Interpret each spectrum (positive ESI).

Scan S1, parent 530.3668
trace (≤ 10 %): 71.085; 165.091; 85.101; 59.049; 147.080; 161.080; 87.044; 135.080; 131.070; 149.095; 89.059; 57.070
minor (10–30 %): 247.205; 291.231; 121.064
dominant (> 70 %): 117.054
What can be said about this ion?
Tentatively CCCCCCCCCc1ccc(OCCOCCOCCOCCOCCOCC(=O)OC)cc1 or a related isomer (C28H48O8, [M+NH4]+). Elutes at 20.3 min.
Candidates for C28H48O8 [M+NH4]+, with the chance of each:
  CCCCCCCCCc1ccc(OCCOCCOCCOCCOCCOCC(=O)OC)cc1, p=27%
  CCCCCCC(C)(C)c1ccc(OCCOCCOCCOCCOCCOCC(=O)OC)cc1 (in silico), p=9%
  something else, p=64%
Assigned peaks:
  m/z 59.049 C3H7O+
  m/z 71.085 C5H11+
  m/z 85.101 C6H13+
  m/z 117.054 C5H9O3+
  m/z 121.064 C8H9O+
  m/z 147.080 C10H11O+
  m/z 161.080 C7H13O4+
  m/z 165.091 C10H13O2+
  m/z 247.205 C17H27O+
  m/z 291.231 C19H31O2+

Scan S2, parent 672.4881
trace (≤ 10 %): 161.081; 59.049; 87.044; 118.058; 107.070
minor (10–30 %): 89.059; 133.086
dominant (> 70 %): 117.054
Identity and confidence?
Tentatively CCCCCCCCCCCCOCCOCCOCCOCCOCCOCCOCCOCCOCCOCC(=O)OC or a related isomer (C33H66O12, [M+NH4]+). Elutes at 19.9 min.
Candidates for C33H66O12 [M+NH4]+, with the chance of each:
  CCCCCCCCCCCCOCCOCCOCCOCCOCCOCCOCCOCCOCCOCC(=O)OC, p=69%
  something else, p=31%
Assigned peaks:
  m/z 59.049 C3H7O+
  m/z 89.059 C4H9O2+
  m/z 117.054 C5H9O3+
  m/z 133.086 C6H13O3+
  m/z 161.081 C7H13O4+

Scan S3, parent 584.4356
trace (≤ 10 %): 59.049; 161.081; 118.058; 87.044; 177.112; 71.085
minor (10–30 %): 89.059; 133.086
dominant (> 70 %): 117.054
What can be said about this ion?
Tentatively CCCCCCCCCCCCOCCOCCOCCOCCOCCOCCOCCOCC(=O)OC or a related isomer (C29H58O10, [M+NH4]+). Elutes at 19.9 min.
Candidates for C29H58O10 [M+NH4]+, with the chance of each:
  CCCCCCCCCCCCOCCOCCOCCOCCOCCOCCOCCOCC(=O)OC, p=62%
  something else, p=38%
Assigned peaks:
  m/z 59.049 C3H7O+
  m/z 89.059 C4H9O2+
  m/z 117.054 C5H9O3+
  m/z 133.086 C6H13O3+
  m/z 161.081 C7H13O4+

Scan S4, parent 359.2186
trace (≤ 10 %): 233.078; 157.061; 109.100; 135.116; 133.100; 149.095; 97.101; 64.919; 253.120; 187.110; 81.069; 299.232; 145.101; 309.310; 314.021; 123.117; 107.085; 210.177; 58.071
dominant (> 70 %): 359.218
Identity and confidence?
Ion C20H32NaO4+, likely [M+Na]+ of C20H32O4; structure open. Elutes at 20.5 min.
Assigned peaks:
  m/z 81.069 C6H9+
  m/z 97.101 C7H13+
  m/z 107.085 C8H11+
  m/z 109.100 C8H13+
  m/z 123.117 C9H15+
  m/z 133.100 C10H13+
  m/z 135.116 C10H15+
  m/z 145.101 C11H13+
  m/z 149.095 C10H13O+
  m/z 157.061 C9H10NaO+
  m/z 233.078 C11H14NaO4+
  m/z 359.218 C20H32NaO4+ (precursor)

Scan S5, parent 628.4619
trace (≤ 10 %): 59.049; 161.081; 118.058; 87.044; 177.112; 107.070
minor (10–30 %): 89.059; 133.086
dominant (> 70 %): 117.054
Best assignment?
Tentatively CCCCCCCCCCCCOCCOCCOCCOCCOCCOCCOCCOCCOCC(=O)OC or a related isomer (C31H62O11, [M+NH4]+). Elutes at 19.9 min.
Candidates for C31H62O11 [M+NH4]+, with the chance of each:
  CCCCCCCCCCCCOCCOCCOCCOCCOCCOCCOCCOCCOCC(=O)OC, p=67%
  something else, p=33%
Assigned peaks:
  m/z 59.049 C3H7O+
  m/z 89.059 C4H9O2+
  m/z 117.054 C5H9O3+
  m/z 133.086 C6H13O3+
  m/z 161.081 C7H13O4+

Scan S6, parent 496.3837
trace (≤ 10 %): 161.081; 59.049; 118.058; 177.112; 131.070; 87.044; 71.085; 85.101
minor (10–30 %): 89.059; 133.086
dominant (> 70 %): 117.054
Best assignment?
Likely CCCCCCCCCCCCOCCOCCOCCOCCOCCOCC(=O)OC or a close isomer (C25H50O8, [M+NH4]+). Elutes at 20.1 min.
Candidates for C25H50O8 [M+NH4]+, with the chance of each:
  CCCCCCCCCCCCOCCOCCOCCOCCOCCOCC(=O)OC, p=73%
  something else, p=27%
Assigned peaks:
  m/z 59.049 C3H7O+
  m/z 89.059 C4H9O2+
  m/z 117.054 C5H9O3+
  m/z 133.086 C6H13O3+
  m/z 161.081 C7H13O4+

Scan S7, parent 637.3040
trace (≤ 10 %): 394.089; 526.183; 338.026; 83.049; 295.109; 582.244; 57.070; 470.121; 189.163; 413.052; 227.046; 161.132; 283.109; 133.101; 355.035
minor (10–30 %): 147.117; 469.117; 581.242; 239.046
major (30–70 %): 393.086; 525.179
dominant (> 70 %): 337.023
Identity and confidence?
Ion C33H51O8P2+, likely [M+H]+ of C33H50O8P2; structure open. Elutes at 20.9 min.
Candidates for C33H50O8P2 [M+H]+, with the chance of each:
  CC(C)(C)c1ccc(OP2(=O)OCC3(CO2)COP(=O)(Oc2ccc(C(C)(C)C)cc2C(C)(C)C)OC3)c(C(C)(C)C)c1, p=48%
  something else, p=52%
Assigned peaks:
  m/z 57.070 C4H9+
  m/z 83.049 C5H7O+
  m/z 147.117 C11H15+
  m/z 239.046 C11H12O4P+
  m/z 295.109 C15H20O4P+
  m/z 337.023 C11H15O8P2+
  m/z 393.086 C15H23O8P2+
  m/z 469.117 C21H27O8P2+
  m/z 525.179 C25H35O8P2+
  m/z 581.242 C29H43O8P2+ loss of C4H8

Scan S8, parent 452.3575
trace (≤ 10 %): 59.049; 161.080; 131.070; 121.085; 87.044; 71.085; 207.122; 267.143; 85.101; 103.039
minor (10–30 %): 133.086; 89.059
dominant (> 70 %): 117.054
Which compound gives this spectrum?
Tentatively CCCCCCCCCCCCOCCOCCOCCOCCOCC(=O)OC or a related isomer (C23H46O7, [M+NH4]+). Elutes at 20.2 min.
Candidates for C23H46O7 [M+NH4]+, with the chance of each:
  CCCCCCCCCCCCOCCOCCOCCOCCOCC(=O)OC, p=62%
  CCCCCCCCCCCCOCCOCCOCCOCCOCCC(=O)O, p=4%
  something else, p=34%
Assigned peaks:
  m/z 59.049 C3H7O+
  m/z 89.059 C4H9O2+
  m/z 117.054 C5H9O3+
  m/z 133.086 C6H13O3+
  m/z 161.080 C7H13O4+

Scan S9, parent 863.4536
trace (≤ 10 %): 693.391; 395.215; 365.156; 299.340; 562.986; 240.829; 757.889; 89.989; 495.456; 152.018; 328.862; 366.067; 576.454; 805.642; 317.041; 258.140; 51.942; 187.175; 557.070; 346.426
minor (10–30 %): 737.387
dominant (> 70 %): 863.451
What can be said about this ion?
Tentative composition C47H68NaO13+. This ion alone may not settle the call. Elutes at 20.5 min.

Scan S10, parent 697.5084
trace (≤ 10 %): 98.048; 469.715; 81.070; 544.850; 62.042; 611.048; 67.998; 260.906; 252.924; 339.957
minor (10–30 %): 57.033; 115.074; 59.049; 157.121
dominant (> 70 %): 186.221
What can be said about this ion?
Tentative composition C36H73O12+. A better scan would help confirm this. Elutes at 19.6 min.

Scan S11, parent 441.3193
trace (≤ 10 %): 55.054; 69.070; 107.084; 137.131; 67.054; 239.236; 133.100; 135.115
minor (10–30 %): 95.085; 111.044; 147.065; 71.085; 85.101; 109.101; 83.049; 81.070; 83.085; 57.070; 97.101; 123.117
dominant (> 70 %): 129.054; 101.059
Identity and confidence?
Tentative composition C25H45O6+. Elutes at 20.8 min.
Assigned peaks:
  m/z 55.054 C4H7+
  m/z 57.070 C4H9+
  m/z 67.054 C5H7+
  m/z 69.070 C5H9+
  m/z 71.085 C5H11+
  m/z 81.070 C6H9+
  m/z 83.049 C5H7O+
  m/z 83.085 C6H11+
  m/z 85.101 C6H13+
  m/z 95.085 C7H11+
  m/z 97.101 C7H13+
  m/z 101.059 C5H9O2+
  m/z 107.084 C8H11+
  m/z 109.101 C8H13+
  m/z 111.044 C6H7O2+
  m/z 123.117 C9H15+
  m/z 129.054 C6H9O3+
  m/z 133.100 C10H13+
  m/z 137.131 C10H17+
  m/z 147.065 C6H11O4+
  m/z 239.236 C16H31O+

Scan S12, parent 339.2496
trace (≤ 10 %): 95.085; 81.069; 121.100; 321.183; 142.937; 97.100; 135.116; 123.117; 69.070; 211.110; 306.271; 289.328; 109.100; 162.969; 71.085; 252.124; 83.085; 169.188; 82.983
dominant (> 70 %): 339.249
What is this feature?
Tentatively 9,10-Dihydroxystearic acid, CCCCCCCCC(O)C(O)CCCCCCCC(=O)O or a related isomer (C18H36O4, [M+Na]+). A better scan would help confirm this. Elutes at 20.8 min.
Candidates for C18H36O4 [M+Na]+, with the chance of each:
  9,10-Dihydroxystearic acid, CCCCCCCCC(O)C(O)CCCCCCCC(=O)O, p=57%
  9,18-dihydroxyoctadecanoic acid, O=C(O)CCCCCCCC(O)CCCCCCCCCO, p=3%
  10,18-dihydroxyoctadecanoic acid, O=C(O)CCCCCCCCC(O)CCCCCCCCO, p=3%
  something else, p=37%
Assigned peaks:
  m/z 69.070 C5H9+
  m/z 71.085 C5H11+
  m/z 81.069 C6H9+
  m/z 83.085 C6H11+
  m/z 95.085 C7H11+
  m/z 97.100 C7H13+
  m/z 109.100 C8H13+
  m/z 123.117 C9H15+
  m/z 135.116 C10H15+
  m/z 339.249 C18H36NaO4+ (precursor)

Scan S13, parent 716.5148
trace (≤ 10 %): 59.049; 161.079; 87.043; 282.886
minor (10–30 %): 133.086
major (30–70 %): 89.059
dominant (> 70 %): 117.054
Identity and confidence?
Tentatively CCCCCCCCCCCCOCCOCCOCCOCCOCCOCCOCCOCCOCCOCCOCC(=O)OC or a related isomer (C35H70O13, [M+NH4]+). Elutes at 19.9 min.
Candidates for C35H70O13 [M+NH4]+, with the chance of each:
  CCCCCCCCCCCCOCCOCCOCCOCCOCCOCCOCCOCCOCCOCCOCC(=O)OC, p=64%
  something else, p=36%
Assigned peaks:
  m/z 59.049 C3H7O+
  m/z 89.059 C4H9O2+
  m/z 117.054 C5H9O3+
  m/z 133.086 C6H13O3+
  m/z 161.079 C7H13O4+

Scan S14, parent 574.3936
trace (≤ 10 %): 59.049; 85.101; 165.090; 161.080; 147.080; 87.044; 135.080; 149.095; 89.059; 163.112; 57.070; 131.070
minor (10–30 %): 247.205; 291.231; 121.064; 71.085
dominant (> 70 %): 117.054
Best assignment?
Tentatively CCCCCCCCCc1ccc(OCCOCCOCCOCCOCCOCCOCC(=O)OC)cc1 or a related isomer (C30H52O9, [M+NH4]+). Elutes at 20.2 min.
Candidates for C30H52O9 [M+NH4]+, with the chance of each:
  CCCCCCCCCc1ccc(OCCOCCOCCOCCOCCOCCOCC(=O)OC)cc1, p=41%
  CCCCCCCCCc1ccc(OCCOCCOCCOCCOCCOCCOCCC(=O)O)cc1, p=19%
  something else, p=40%
Assigned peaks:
  m/z 59.049 C3H7O+
  m/z 71.085 C5H11+
  m/z 85.101 C6H13+
  m/z 87.044 C4H7O2+
  m/z 117.054 C5H9O3+
  m/z 121.064 C8H9O+
  m/z 147.080 C10H11O+
  m/z 161.080 C7H13O4+
  m/z 165.090 C10H13O2+
  m/z 247.205 C17H27O+
  m/z 291.231 C19H31O2+

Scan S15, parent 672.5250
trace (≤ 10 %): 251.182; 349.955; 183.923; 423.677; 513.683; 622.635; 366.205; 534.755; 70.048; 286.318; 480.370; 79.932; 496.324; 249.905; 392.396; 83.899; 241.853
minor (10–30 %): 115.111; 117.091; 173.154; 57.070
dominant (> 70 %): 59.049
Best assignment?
Tentative composition C34H74NO11+. Elutes at 20.1 min.
Candidates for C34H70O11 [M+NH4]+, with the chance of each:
  CCCCOC(C)COC(C)COC(C)COC(C)COC(C)COC(C)COC(C)COC(C)COC(C)COC(C)CO, p=5%
  CCCCCCCCCCCCCOCCOCCOCCOCCOCCOCCOCCOCCOCCOCCCO, p=5%
  something else, p=90%
Assigned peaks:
  m/z 57.070 C4H9+
  m/z 59.049 C3H7O+
  m/z 115.111 C7H15O+
  m/z 117.091 C6H13O2+
  m/z 173.154 C10H21O2+

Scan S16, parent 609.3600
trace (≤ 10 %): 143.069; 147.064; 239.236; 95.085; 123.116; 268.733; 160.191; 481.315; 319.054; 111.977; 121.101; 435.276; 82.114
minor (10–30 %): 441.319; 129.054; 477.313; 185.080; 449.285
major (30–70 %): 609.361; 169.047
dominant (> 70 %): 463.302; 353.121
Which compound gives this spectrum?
Tentative composition C31H54NaO10+. Elutes at 21.0 min.
Assigned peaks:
  m/z 95.085 C7H11+
  m/z 121.101 C9H13+
  m/z 123.116 C9H15+
  m/z 129.054 C6H9O3+
  m/z 143.069 C7H11O3+
  m/z 147.064 C6H11O4+
  m/z 169.047 C6H10NaO4+
  m/z 185.080 C9H13O4+
  m/z 239.236 C16H31O+
  m/z 449.285 C24H42NaO6+
  m/z 463.302 C25H44NaO6+
  m/z 481.315 C27H45O7+
  m/z 609.361 C31H54NaO10+ (precursor)

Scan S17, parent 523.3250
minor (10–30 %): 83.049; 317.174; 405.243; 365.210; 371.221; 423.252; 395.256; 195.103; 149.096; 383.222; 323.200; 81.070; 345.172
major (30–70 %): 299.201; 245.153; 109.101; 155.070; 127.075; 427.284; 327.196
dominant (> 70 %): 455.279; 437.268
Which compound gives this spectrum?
Ion C29H47O8+, likely [M+H]+ of C29H46O8; structure open. Elutes at 20.6 min.
Assigned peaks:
  m/z 81.070 C6H9+
  m/z 83.049 C5H7O+
  m/z 109.101 C8H13+
  m/z 127.075 C7H11O2+
  m/z 149.096 C10H13O+
  m/z 155.070 C8H11O3+
  m/z 245.153 C16H21O2+
  m/z 317.174 C19H25O4+
  m/z 423.252 C27H35O4+
  m/z 427.284 C27H39O4+ loss of C2H8O4
  m/z 437.268 C28H37O4+ loss of CH10O4
  m/z 455.279 C28H39O5+ loss of CH8O3

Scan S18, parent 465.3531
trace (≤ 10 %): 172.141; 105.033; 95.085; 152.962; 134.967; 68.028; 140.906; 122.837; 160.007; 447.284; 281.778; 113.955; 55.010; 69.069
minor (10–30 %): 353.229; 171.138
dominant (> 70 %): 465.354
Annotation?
Ion C26H50NaO5+, likely [M+Na]+ of C26H50O5; structure open. A better scan would help confirm this. Elutes at 20.8 min.
Assigned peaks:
  m/z 69.069 C5H9+
  m/z 95.085 C7H11+
  m/z 105.033 C7H5O+
  m/z 171.138 C10H19O2+
  m/z 353.229 C18H34NaO5+
  m/z 465.354 C26H50NaO5+ (precursor)

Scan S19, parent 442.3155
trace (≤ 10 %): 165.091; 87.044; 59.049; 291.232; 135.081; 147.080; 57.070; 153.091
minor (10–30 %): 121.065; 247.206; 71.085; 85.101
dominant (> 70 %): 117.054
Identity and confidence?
Tentatively CCCCCCCCCc1ccc(OCCOCCOCCOCC(=O)OC)cc1 or a related isomer (C24H40O6, [M+NH4]+). Elutes at 20.4 min.
Candidates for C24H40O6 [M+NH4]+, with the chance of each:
  CCCCCCCCCc1ccc(OCCOCCOCCOCC(=O)OC)cc1, p=43%
  CCCCCCC(C)(C)c1ccc(OCCOCCOCCOCC(=O)OC)cc1 (in silico), p=4%
  something else, p=53%
Assigned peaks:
  m/z 59.049 C3H7O+
  m/z 71.085 C5H11+
  m/z 85.101 C6H13+
  m/z 87.044 C4H7O2+
  m/z 117.054 C5H9O3+
  m/z 121.065 C8H9O+
  m/z 135.081 C9H11O+
  m/z 165.091 C10H13O2+
  m/z 247.206 C17H27O+
  m/z 291.232 C19H31O2+

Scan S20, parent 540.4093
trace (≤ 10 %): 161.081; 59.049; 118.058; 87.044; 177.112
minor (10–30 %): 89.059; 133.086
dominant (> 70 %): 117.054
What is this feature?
Likely CCCCCCCCCCCCOCCOCCOCCOCCOCCOCCOCC(=O)OC or a close isomer (C27H54O9, [M+NH4]+). Likely class: Carboxylic acids and derivatives. Elutes at 20.0 min.
Candidates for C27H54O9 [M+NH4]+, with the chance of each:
  CCCCCCCCCCCCOCCOCCOCCOCCOCCOCCOCC(=O)OC, p=76%
  something else, p=24%
Assigned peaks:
  m/z 59.049 C3H7O+
  m/z 89.059 C4H9O2+
  m/z 117.054 C5H9O3+
  m/z 133.086 C6H13O3+
  m/z 161.081 C7H13O4+

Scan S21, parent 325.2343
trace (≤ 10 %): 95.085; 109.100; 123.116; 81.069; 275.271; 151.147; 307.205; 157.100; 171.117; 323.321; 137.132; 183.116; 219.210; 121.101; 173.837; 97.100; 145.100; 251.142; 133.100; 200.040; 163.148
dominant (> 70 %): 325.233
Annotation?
Tentative composition C17H34NaO4+. A better scan would help confirm this. Elutes at 20.4 min.
Candidates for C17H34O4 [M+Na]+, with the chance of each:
  10,17-dihydroxyheptadecanoic acid, O=C(O)CCCCCCCCC(O)CCCCCCCO, p=11%
  methyl 9,16-dihydroxyhexadecanoate, COC(=O)CCCCCCCC(O)CCCCCCCO, p=5%
  something else, p=84%
Assigned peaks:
  m/z 81.069 C6H9+
  m/z 95.085 C7H11+
  m/z 97.100 C7H13+
  m/z 109.100 C8H13+
  m/z 121.101 C9H13+
  m/z 123.116 C9H15+
  m/z 133.100 C10H13+
  m/z 137.132 C10H17+
  m/z 145.100 C11H13+
  m/z 163.148 C12H19+
  m/z 219.210 C16H27+
  m/z 325.233 C17H34NaO4+ (precursor)

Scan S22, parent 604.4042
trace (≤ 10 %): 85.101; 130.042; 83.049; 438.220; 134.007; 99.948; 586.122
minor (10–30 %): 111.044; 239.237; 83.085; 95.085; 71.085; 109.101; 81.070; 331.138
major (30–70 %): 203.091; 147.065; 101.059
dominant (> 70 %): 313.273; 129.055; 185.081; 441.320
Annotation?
Tentative composition C31H58NO10+. Elutes at 21.0 min.
Assigned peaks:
  m/z 71.085 C5H11+
  m/z 81.070 C6H9+
  m/z 83.049 C5H7O+
  m/z 83.085 C6H11+
  m/z 85.101 C6H13+
  m/z 95.085 C7H11+
  m/z 101.059 C5H9O2+
  m/z 109.101 C8H13+
  m/z 111.044 C6H7O2+
  m/z 129.055 C6H9O3+
  m/z 147.065 C6H11O4+
  m/z 185.081 C9H13O4+
  m/z 203.091 C9H15O5+
  m/z 239.237 C16H31O+
  m/z 313.273 C19H37O3+
  m/z 331.138 C15H23O8+
  m/z 441.320 C25H45O6+

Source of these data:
Source given for the study: environmental samples
MS platform: Q Exactive
Preparation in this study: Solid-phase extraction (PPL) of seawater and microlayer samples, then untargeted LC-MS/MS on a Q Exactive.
Sample metadata: setting: seaspray mesocosm; material: dissolved organic matter; extract: solid-phase extraction (PPL)
Project: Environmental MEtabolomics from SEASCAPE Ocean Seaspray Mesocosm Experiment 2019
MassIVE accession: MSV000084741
